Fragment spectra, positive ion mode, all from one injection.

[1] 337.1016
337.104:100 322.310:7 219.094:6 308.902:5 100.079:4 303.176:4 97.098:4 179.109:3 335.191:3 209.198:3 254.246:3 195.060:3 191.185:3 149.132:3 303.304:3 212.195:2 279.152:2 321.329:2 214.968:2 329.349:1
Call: Ion formula probably C18H18NaO5+. This scan alone may not settle the call. It comes off at 513 s.

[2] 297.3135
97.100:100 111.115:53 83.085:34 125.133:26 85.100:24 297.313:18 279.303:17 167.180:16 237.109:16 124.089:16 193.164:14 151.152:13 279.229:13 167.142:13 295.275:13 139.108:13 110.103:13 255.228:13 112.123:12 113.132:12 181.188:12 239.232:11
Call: Tentatively phytol, CC(=CCO)CCCC(C)CCCC(C)CCCC(C)C or a related isomer (C20H40O, [M+H]+). It comes off at 523 s.
Ranked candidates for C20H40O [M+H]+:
phytol, CC(=CCO)CCCC(C)CCCC(C)CCCC(C)C (57%)
Isophytol, C=CC(C)(O)CCCC(C)CCCC(C)CCCC(C)C (5%)
3,7,11,15-tetramethylhexadec-3-en-1-ol, CC(=CCCC(C)CCCC(C)CCCC(C)C)CCO (3%)
other (35%)
Annotated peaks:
83.085 C6H11+
85.100 C6H13+
97.100 C7H13+
113.132 C8H17+ (loss of C12H24O)
125.133 C9H17+ (loss of C11H24O)
167.180 C12H23+ (loss of C8H18O)
279.303 C20H39+ (loss of H2O)
297.313 C20H41O+ (precursor)

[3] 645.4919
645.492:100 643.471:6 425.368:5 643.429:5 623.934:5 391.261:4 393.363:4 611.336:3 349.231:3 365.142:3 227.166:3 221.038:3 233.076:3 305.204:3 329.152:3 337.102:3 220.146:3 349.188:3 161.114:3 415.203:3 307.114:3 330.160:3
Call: Ion formula probably C34H70NaO9+. This ion alone may not settle the call. It comes off at 515 s.

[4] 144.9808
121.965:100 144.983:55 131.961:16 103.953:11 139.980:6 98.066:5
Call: Reads as inorganic or metal-containing ion. It comes off at 515 s.

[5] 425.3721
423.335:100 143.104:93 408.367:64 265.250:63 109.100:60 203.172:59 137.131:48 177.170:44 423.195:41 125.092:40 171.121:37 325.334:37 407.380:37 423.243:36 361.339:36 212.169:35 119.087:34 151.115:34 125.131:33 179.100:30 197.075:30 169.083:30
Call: Ion formula probably C25H49N2O3+. This scan alone may not settle the call. Much of the strong signal is not assigned to this ion. It comes off at 516 s.

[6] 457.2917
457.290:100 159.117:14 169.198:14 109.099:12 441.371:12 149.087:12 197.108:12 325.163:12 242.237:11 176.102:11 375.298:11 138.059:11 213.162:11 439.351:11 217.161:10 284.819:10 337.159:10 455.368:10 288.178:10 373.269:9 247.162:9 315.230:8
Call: Composition C26H42NaO5+; not identified further. This ion alone may not settle the call. It comes off at 511 s.

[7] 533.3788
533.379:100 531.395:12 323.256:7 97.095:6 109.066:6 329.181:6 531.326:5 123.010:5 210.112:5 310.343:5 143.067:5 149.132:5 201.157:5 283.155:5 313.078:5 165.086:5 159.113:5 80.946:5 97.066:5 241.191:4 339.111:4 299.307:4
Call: By mass alone: 149.132 C11H17+, 109.066 C7H9O+. No formula scored well. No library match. It comes off at 519 s.

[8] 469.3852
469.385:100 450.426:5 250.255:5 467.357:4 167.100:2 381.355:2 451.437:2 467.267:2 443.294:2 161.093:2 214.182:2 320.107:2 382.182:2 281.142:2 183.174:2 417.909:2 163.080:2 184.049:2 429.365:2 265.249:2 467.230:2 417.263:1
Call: Composition C26H54NaO5+; not identified further. This ion alone may not settle the call. It comes off at 519 s.

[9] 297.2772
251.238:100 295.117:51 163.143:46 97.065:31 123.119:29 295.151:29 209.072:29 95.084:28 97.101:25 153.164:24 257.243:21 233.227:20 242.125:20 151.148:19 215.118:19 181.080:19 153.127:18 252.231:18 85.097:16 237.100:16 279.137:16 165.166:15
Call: By mass alone: 153.164 C11H21+, 151.148 C11H19+, 97.101 C7H13+. No formula scored well. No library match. It comes off at 518 s.

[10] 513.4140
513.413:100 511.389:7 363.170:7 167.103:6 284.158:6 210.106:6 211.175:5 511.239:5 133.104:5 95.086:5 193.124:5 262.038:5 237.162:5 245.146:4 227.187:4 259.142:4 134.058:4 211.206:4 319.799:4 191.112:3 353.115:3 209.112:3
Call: Ion formula probably C28H58NaO6+. This ion alone may not settle the call. It comes off at 518 s.

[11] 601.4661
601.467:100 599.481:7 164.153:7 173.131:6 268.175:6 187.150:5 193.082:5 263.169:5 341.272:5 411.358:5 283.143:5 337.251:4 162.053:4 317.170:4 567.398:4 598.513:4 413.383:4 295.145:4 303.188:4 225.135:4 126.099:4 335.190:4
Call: Ion formula probably C32H66NaO8+. This ion alone may not settle the call. It comes off at 515 s.

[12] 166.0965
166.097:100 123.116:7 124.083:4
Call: Ion formula probably C8H12N3O+. This scan alone may not settle the call. It comes off at 522 s.

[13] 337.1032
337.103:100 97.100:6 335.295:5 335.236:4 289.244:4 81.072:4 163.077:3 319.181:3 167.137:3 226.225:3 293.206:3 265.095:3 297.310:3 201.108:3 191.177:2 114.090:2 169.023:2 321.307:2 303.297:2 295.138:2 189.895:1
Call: Ion formula probably C18H18NaO5+. This scan alone may not settle the call. It comes off at 517 s.

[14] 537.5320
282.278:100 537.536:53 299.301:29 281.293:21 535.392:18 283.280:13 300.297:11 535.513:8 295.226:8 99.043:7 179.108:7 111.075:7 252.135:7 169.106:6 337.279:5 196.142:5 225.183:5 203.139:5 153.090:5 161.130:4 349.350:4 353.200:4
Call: Likely formula C34H68N2O2 ([M+H]+, ion C34H69N2O2+). It comes off at 516 s.
Ranked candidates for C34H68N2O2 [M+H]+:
N-[2-(hexadecanoylamino)ethyl]hexadecanamide, CCCCCCCCCCCCCCCC(=O)NCCNC(=O)CCCCCCCCCCCCCCC (38%)
2-hexyl-N-[2-(2-hexyldecanoylamino)ethyl]decanamide, CCCCCCCCC(CCCCCC)C(=O)NCCNC(=O)C(CCCCCC)CCCCCCCC (4%)
other (58%)
Annotated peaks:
99.043 C5H7O2+
153.090 C9H13O2+
161.130 C7H17N2O2+
179.108 C11H15O2+
225.183 C14H25O2+
281.293 C18H37N2+
282.278 C18H36NO+
537.536 C34H69N2O2+ (precursor)

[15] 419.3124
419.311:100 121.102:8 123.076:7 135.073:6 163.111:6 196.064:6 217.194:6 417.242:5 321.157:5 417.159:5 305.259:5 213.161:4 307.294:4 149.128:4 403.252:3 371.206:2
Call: Ion formula probably C26H43O4+. This scan alone may not settle the call. It comes off at 516 s.

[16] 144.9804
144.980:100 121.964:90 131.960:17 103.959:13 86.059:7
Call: Reads as inorganic or metal-containing ion. It comes off at 514 s.

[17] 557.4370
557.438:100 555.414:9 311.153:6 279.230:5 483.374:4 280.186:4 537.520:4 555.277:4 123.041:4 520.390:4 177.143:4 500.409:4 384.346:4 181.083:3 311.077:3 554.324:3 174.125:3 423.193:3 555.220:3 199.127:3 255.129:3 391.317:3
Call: Ion formula probably C30H62NaO7+. This ion alone may not settle the call. It comes off at 516 s.

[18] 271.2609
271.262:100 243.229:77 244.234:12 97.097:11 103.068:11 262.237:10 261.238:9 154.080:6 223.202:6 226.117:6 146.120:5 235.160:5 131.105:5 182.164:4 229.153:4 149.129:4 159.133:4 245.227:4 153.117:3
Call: Composition C17H35O2+; not identified further. This scan alone may not settle the call. It comes off at 515 s.

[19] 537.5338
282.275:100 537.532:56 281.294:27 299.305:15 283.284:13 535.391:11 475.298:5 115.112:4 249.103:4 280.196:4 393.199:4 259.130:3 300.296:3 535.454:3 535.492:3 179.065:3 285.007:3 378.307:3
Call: Ion formula probably C34H69N2O2+. Much of the strong signal is not assigned to this ion. It comes off at 515 s.

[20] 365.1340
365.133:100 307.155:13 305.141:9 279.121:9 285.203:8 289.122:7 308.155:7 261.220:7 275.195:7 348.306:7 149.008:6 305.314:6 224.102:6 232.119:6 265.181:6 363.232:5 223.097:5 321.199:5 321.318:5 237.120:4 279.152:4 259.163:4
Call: Ion formula probably C20H22NaO5+. This ion alone may not settle the call. It comes off at 523 s.

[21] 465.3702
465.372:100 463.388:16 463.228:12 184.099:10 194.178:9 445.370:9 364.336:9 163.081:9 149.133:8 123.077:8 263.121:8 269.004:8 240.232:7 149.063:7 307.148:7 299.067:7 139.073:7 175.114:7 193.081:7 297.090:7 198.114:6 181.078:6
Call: Ion formula probably C30H50NaO2+. This ion alone may not settle the call. It comes off at 518 s.

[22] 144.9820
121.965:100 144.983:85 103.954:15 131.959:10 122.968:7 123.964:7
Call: Ion formula probably C5H2N2NaS+. This scan alone may not settle the call. Much of the strong signal is not assigned to this ion. It comes off at 517 s.

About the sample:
Organism or sample type: Homo sapiens
MS platform: maXis
Preparation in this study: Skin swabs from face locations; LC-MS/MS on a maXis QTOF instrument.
Sample metadata: material: facial skin swab; time: day 1, 0 hours after first use; treatment: Colgate facial cleanser
Project: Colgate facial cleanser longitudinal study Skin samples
